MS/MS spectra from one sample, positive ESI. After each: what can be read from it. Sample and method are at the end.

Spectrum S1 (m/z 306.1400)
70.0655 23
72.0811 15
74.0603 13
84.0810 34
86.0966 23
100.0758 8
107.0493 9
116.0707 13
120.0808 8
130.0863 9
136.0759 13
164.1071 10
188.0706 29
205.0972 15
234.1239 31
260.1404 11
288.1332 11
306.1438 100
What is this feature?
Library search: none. No formula scored well. By mass alone: 86.0966 C5H12N+, 84.0810 C5H10N+, 74.0603 C3H8NO+, 72.0811 C4H10N+, 70.0655 C4H8N+. Commonly read as 86.0966 (leucine or isoleucine immonium), 84.0810 (lysine or pipecolate immonium), 70.0655 (proline immonium), though other structures fit. Observed at 105 s.

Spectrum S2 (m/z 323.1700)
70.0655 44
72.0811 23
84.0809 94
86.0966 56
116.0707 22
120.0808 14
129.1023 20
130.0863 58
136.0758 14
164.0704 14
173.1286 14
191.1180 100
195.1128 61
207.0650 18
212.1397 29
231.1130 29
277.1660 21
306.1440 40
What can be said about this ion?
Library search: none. Ranked ion formulas (unconfirmed): C15H23N4O4+ (97% of fragment height). The first would be C15H22N4O4 as [M+H]+. Assuming C15H23N4O4+: assigned ions: 306.1440 C15H20N3O4+, 277.1660 C14H21N4O2+, 231.1130 C13H15N2O2+, 212.1397 C10H18N3O2+, 207.0650 C11H11O4+, 195.1128 C10H15N2O2+, 191.1180 C11H15N2O+, 173.1286 C8H17N2O2+, 164.0704 C9H10NO2+, 136.0758 C8H10NO+, 130.0863 C6H12NO2+, 129.1023 C6H13N2O+, 120.0808 C8H10N+, 116.0707 C5H10NO2+, 86.0966 C5H12N+, 84.0809 C5H10N+, 72.0811 C4H10N+, 70.0655 C4H8N+. Mass differences fit NH3 to 306.1440, CH2O2 to 277.1660. Observed at 110 s.

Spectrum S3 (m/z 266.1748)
70.0655 10 C4H8N+
72.0811 16 C4H10N+
84.0810 15 C5H10N+
86.0966 18 C5H12N+
100.0758 4 C5H10NO+
110.0715 4
114.0664 3
116.0708 4 C5H10NO2+
120.0809 15 C8H10N+
124.0758 4 C7H10NO+
129.1023 8
136.0757 5 C8H10NO+
146.0602 46 C9H8NO+
147.0637 9
204.1384 11 C13H18NO+
206.1172 5 C12H16NO2+
248.1290 3
266.1750 100 precursor
Which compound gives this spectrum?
Likely formula C15H23NO3 ([M+H]+, ion C15H24NO3+). Estimated probability 0.84. Observed at 112 s.

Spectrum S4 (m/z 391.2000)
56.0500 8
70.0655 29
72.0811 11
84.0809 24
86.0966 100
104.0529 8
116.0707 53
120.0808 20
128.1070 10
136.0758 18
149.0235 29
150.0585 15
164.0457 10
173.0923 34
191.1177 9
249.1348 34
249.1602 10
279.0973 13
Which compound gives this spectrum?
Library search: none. Ranked ion formulas (unconfirmed): C16H31N4O5S+ (96% of fragment height). By mass alone: 120.0808 C8H10N+, 116.0707 C5H10NO2+, 86.0966 C5H12N+, 84.0809 C5H10N+, 72.0811 C4H10N+, 70.0655 C4H8N+, 56.0500 C3H6N+. Commonly read as 120.0808 (phenylalanine immonium), 86.0966 (leucine or isoleucine immonium), 84.0809 (lysine or pipecolate immonium), though other structures fit. Observed at 111 s.

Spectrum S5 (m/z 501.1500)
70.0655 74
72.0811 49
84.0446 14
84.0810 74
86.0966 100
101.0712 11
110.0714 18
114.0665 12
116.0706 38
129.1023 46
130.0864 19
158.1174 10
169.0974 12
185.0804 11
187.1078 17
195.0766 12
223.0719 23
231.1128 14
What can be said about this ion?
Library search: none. Ranked ion formulas (unconfirmed): C24H25N2O10+ (92% of fragment height). By mass alone: 116.0706 C5H10NO2+, 101.0712 C4H9N2O+, 86.0966 C5H12N+, 84.0810 C5H10N+, 84.0446 C4H6NO+, 72.0811 C4H10N+, 70.0655 C4H8N+. Commonly read as 86.0966 (leucine or isoleucine immonium), 84.0810 (lysine or pipecolate immonium), 70.0655 (proline immonium), though other structures fit. Observed at 107 s.

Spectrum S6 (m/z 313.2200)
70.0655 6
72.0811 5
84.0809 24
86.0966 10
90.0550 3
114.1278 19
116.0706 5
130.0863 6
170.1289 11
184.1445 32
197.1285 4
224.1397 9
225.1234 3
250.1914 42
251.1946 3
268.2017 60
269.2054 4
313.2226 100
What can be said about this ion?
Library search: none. No formula scored well. By mass alone: 116.0706 C5H10NO2+, 114.1278 C7H16N+, 86.0966 C5H12N+, 84.0809 C5H10N+, 72.0811 C4H10N+, 70.0655 C4H8N+. Commonly read as 86.0966 (leucine or isoleucine immonium), 84.0809 (lysine or pipecolate immonium), though other structures fit. Observed at 106 s.

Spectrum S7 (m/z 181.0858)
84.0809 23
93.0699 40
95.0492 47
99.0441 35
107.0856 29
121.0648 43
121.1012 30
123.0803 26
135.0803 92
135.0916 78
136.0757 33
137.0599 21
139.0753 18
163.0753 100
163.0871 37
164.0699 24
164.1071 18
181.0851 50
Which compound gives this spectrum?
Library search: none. No formula scored well. Mass differences fit H2O to 163.0753, CH2O2 to 135.0803, C2H4O2 to 121.0648, C2H2O3 to 107.0856. By mass alone: 135.0916 C8H11N2+, 107.0856 C8H11+, 93.0699 C7H9+. Observed at 109 s.

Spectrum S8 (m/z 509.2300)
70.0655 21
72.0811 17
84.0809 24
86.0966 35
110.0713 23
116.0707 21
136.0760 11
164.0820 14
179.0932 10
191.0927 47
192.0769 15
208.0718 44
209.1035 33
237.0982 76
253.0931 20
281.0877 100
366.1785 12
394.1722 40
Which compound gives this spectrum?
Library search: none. No formula scored well. By mass alone: 136.0760 C8H10NO+, 116.0707 C5H10NO2+, 86.0966 C5H12N+, 84.0809 C5H10N+, 72.0811 C4H10N+, 70.0655 C4H8N+. Commonly read as 86.0966 (leucine or isoleucine immonium), 84.0809 (lysine or pipecolate immonium), 70.0655 (proline immonium), though other structures fit. Observed at 107 s.

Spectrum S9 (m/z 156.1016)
56.0500 6 C3H6N+
67.0546 6 C5H7+
69.0702 33 C5H9+
93.0700 7 C7H9+
95.0856 25 C7H11+
97.0649 20 C6H9O+
105.0736 36
110.0600 10 C6H8NO+
110.0714 12
110.0965 9 C7H12N+
111.0805 14 C7H11O+
112.1121 12 C7H14N+
126.0914 14 C7H12NO+
128.1434 16
133.1048 15
138.0914 15 C8H12NO+
139.0754 12 C8H11O2+
156.1021 100 precursor
What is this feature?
Ion formula C8H14NO2+; adduct and structure open. Estimated probability 0.99. Observed at 113 s.

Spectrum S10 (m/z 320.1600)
70.0655 43 C4H8N+
72.0811 23 C4H10N+
84.0809 55 C5H10N+
86.0966 100 C5H12N+
104.0529 21
110.0714 18
113.0710 11
116.0707 39 C5H10NO2+
120.0809 22 C8H10N+
129.1023 12
130.0863 15 C6H12NO2+
133.0319 13
143.1180 96
150.0584 48
171.1130 18
173.0923 11
274.1545 15
320.1619 23 precursor
Which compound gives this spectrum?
Ion formula probably C19H23NNaO2+. This ion alone may not settle the call. Estimated probability 0.54. Observed at 111 s.

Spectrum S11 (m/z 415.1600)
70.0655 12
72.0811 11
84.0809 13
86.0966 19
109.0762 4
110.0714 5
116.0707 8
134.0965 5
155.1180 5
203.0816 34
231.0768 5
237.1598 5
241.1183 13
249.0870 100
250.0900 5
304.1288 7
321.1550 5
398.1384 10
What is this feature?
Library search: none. No formula scored well. By mass alone: 134.0965 C9H12N+, 116.0707 C5H10NO2+, 86.0966 C5H12N+, 84.0809 C5H10N+, 72.0811 C4H10N+, 70.0655 C4H8N+. Commonly read as 86.0966 (leucine or isoleucine immonium), though other structures fit. Observed at 114 s.

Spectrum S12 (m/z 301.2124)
70.0655 16 C4H8N+
71.0859 13 C5H11+
72.0811 34 C4H10N+
84.0809 78 C5H10N+
86.0966 60 C5H12N+
116.0707 17 C5H10NO2+
130.0863 84 C6H12NO2+
139.1231 11 C8H15N2+
140.1070 58 C8H14NO+
143.1180 24 C7H15N2O+
156.1384 10 C9H18NO+
157.1337 21 C8H17N2O+
171.1129 12 C8H15N2O2+
172.0718 32
185.1286 54 C9H17N2O2+
203.1392 76 C9H19N2O3+
254.1864 18
301.2127 100 precursor
What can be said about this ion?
Likely formula C15H28N2O4 ([M+H]+, ion C15H29N2O4+). Estimated probability 0.76. Observed at 114 s.
Ranked candidates for C15H28N2O4 [M+H]+: CCCCCC(=O)NC(CCCCNC(=O)CC)C(=O)O (in silico) (9%) | CCCCCC(=O)NCCCCC(NC(=O)CC)C(=O)O (in silico) (3%) | other (88%)

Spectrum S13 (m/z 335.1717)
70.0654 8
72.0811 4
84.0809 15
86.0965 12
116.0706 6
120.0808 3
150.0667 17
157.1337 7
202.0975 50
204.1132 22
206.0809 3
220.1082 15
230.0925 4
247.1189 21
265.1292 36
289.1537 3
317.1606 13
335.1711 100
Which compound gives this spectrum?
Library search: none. Ranked ion formulas (unconfirmed): C16H23N4O4+ (98% of fragment height). The first would be C16H22N4O4 as [M+H]+. Assuming C16H23N4O4+: peaks explained: 317.1606 C16H21N4O3+, 265.1292 C12H17N4O3+, 247.1189 C12H15N4O2+, 230.0925 C12H12N3O2+, 220.1082 C11H14N3O2+, 206.0809 C11H12NO3+, 204.1132 C11H14N3O+, 202.0975 C11H12N3O+, 157.1337 C8H17N2O+, 150.0667 C7H8N3O+, 120.0808 C8H10N+, 116.0706 C5H10NO2+, 86.0965 C5H12N+, 84.0809 C5H10N+, 72.0811 C4H10N+, 70.0654 C4H8N+. Mass differences fit H2O to 317.1606. Observed at 111 s.

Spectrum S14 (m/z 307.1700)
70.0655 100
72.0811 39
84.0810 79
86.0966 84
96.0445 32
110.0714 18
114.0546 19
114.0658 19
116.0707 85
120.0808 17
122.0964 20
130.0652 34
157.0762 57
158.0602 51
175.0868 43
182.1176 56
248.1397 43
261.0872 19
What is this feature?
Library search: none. No formula scored well. By mass alone: 157.0762 C10H9N2+, 130.0652 C9H8N+, 122.0964 C8H12N+, 120.0808 C8H10N+, 116.0707 C5H10NO2+, 114.0546 C5H8NO2+, 86.0966 C5H12N+, 84.0810 C5H10N+, 72.0811 C4H10N+, 70.0655 C4H8N+. Commonly read as 130.0652 (indole methylene), 120.0808 (phenylalanine immonium), 86.0966 (leucine or isoleucine immonium), though other structures fit. Observed at 109 s.

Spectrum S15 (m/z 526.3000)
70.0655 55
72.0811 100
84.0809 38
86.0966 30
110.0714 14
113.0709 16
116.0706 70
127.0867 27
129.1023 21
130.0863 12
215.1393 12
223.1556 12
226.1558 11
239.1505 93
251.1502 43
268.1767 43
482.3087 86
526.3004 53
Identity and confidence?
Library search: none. No formula scored well. Mass differences fit CO2 to 482.3087. By mass alone: 116.0706 C5H10NO2+, 113.0709 C5H9N2O+, 86.0966 C5H12N+, 84.0809 C5H10N+, 72.0811 C4H10N+, 70.0655 C4H8N+. Commonly read as 86.0966 (leucine or isoleucine immonium), 84.0809 (lysine or pipecolate immonium), 70.0655 (proline immonium), though other structures fit. Observed at 110 s.

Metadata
Source: Homo sapiens
Instrument: Q Exactive
Study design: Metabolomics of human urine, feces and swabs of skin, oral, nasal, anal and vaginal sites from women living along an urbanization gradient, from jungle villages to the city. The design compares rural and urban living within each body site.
Clinical group: healthy
Method: C18 positive ESI, Q Exactive
Material: feces
Extract: ethanol-water (9:1)
Project: Amerindians UrbanizationGradient
MassIVE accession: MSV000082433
